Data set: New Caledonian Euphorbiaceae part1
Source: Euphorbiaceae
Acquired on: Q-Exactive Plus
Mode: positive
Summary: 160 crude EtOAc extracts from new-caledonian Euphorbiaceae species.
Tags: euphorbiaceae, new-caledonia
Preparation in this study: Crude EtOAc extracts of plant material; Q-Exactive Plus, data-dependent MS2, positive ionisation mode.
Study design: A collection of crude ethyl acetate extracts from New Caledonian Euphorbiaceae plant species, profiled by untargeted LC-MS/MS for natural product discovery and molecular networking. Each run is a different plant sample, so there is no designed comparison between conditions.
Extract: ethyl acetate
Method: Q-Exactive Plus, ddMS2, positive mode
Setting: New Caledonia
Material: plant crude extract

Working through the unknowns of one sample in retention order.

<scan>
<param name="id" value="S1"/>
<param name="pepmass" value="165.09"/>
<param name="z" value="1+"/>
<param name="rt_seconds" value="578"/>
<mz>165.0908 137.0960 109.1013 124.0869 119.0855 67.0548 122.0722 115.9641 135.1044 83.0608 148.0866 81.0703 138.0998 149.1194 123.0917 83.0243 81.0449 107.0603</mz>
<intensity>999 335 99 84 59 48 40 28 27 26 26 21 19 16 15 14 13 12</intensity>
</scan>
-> Small ions: 148.0866 C8H10N3+, 137.0960 C9H13O+, 124.0869 C6H10N3+, 119.0855 C9H11+, 109.1013 C8H13+, 81.0703 C6H9+, 67.0548 C5H7+. No formula scored well. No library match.

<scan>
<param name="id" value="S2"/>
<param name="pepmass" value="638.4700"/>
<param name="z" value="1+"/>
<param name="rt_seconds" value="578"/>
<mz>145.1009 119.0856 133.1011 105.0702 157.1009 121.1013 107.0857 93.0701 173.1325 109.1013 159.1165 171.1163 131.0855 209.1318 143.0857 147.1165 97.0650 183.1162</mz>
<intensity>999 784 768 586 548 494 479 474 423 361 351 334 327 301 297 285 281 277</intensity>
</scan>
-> Small ions: 173.1325 C13H17+, 159.1165 C12H15+, 157.1009 C12H13+, 147.1165 C11H15+, 145.1009 C11H13+, 143.0857 C11H11+, 131.0855 C10H11+, 119.0856 C9H11+, 109.1013 C8H13+, 107.0857 C8H11+, 105.0702 C8H9+, 97.0650 C6H9O+, 93.0701 C7H9+. No formula scored well. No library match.

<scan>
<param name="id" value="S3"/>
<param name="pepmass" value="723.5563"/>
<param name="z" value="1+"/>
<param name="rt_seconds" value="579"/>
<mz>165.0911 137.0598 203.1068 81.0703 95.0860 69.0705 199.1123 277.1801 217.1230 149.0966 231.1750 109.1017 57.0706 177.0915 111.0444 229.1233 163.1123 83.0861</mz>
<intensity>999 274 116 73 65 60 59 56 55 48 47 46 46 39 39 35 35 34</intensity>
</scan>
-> Small ions: 95.0860 C7H11+, 81.0703 C6H9+, 69.0705 C5H9+. No formula scored well. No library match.

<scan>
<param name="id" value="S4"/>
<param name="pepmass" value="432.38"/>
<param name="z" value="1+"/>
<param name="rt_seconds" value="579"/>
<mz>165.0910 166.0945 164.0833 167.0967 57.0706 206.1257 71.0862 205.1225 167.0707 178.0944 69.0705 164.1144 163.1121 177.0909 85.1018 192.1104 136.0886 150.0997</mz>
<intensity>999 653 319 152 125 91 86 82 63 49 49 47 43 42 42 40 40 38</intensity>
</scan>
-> Small ions: 167.0707 C9H11O3+, 71.0862 C5H11+. No formula scored well. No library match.

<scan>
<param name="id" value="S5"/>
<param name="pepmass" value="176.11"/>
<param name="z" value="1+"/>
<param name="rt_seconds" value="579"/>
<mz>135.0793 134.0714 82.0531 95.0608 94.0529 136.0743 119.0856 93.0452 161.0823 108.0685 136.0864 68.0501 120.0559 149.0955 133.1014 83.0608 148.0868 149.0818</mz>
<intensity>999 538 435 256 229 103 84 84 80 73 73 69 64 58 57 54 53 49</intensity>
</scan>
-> No formula scored well. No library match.

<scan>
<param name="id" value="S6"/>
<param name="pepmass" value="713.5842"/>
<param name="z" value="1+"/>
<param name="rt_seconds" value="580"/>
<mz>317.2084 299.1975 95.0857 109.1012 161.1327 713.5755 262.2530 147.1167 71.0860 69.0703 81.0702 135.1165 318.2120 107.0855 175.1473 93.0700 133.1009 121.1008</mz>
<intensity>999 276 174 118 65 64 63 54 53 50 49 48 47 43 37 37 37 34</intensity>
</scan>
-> Small ions: 161.1327 C12H17+, 147.1167 C11H15+, 109.1012 C8H13+, 95.0857 C7H11+, 71.0860 C5H11+. No formula scored well. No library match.

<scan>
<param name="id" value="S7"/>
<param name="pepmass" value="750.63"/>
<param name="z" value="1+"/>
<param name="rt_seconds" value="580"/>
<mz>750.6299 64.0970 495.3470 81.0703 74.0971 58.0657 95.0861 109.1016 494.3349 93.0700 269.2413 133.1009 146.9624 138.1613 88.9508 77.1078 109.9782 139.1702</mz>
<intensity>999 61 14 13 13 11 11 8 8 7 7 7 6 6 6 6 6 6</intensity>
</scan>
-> Small ions: 109.1016 C8H13+, 95.0861 C7H11+, 93.0700 C7H9+, 81.0703 C6H9+, 74.0971 C4H12N+, 58.0657 C3H8N+. No formula scored well. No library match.

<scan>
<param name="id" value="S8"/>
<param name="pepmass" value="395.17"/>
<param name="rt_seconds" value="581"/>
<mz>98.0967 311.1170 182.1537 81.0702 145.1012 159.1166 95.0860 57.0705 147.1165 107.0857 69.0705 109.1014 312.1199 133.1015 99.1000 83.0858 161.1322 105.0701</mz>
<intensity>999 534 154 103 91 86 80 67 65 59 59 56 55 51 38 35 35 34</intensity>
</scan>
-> Small ions: 159.1166 C12H15+, 147.1165 C11H15+, 145.1012 C11H13+, 109.1014 C8H13+, 107.0857 C8H11+, 98.0967 C6H12N+, 95.0860 C7H11+, 81.0702 C6H9+, 69.0705 C5H9+, 57.0705 C4H9+. No formula scored well. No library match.

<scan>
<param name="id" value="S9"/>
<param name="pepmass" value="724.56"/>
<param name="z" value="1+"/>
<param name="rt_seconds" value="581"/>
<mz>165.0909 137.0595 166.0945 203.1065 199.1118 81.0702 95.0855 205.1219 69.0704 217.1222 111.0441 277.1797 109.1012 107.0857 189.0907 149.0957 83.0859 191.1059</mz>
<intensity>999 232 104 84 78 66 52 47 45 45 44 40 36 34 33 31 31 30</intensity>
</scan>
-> Small ions: 95.0855 C7H11+, 81.0702 C6H9+. No formula scored well. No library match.

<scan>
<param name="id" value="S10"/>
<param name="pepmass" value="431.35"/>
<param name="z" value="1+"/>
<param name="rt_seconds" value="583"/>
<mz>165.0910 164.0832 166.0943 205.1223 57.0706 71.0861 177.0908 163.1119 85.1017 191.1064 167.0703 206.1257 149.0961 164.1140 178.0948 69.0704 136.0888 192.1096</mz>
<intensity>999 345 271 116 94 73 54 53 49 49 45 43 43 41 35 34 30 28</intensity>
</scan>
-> Small ions: 163.1119 C11H15O+, 71.0861 C5H11+. No formula scored well. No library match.

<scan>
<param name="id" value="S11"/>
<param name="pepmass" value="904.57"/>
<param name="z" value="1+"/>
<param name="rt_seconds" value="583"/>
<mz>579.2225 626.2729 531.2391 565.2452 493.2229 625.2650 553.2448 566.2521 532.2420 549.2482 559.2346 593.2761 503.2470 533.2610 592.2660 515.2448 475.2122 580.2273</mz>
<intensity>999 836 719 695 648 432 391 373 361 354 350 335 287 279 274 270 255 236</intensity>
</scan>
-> Tentative composition C55H75N4O7+. What was isolated is the M+1 isotope of that ion. (p = 0.68)

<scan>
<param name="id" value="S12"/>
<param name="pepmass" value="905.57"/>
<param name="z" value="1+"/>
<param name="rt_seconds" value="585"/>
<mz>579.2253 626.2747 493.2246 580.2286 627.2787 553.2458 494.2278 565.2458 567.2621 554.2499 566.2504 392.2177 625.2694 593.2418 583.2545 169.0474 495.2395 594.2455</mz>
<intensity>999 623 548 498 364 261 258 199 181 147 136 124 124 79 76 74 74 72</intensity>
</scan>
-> Tentative composition C55H75N4O7+. What was isolated is the M+2 isotope of that ion. (p = 0.51)

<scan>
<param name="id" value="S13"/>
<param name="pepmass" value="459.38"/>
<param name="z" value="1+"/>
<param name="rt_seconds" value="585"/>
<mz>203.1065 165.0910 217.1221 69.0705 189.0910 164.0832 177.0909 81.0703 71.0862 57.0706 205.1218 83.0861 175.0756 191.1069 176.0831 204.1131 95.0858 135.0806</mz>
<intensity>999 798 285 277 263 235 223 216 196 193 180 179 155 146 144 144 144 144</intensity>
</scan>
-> Small ions: 135.0806 C9H11O+, 95.0858 C7H11+, 83.0861 C6H11+, 81.0703 C6H9+, 71.0862 C5H11+, 69.0705 C5H9+, 57.0706 C4H9+. No formula scored well. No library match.

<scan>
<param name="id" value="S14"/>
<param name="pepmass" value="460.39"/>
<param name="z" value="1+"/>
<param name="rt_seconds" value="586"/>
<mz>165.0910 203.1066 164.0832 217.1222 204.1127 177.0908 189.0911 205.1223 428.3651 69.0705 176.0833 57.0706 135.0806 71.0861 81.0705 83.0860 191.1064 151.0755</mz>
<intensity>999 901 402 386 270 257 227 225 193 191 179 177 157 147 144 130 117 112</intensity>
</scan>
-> Small ions: 135.0806 C9H11O+, 83.0860 C6H11+, 81.0705 C6H9+, 71.0861 C5H11+, 69.0705 C5H9+. No formula scored well. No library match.

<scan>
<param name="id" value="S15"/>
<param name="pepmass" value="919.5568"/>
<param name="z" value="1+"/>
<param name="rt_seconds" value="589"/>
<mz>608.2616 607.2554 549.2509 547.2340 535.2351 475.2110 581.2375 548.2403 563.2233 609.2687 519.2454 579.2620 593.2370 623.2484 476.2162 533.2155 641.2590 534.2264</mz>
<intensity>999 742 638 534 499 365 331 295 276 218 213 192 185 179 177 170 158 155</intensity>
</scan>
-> No formula scored well. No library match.
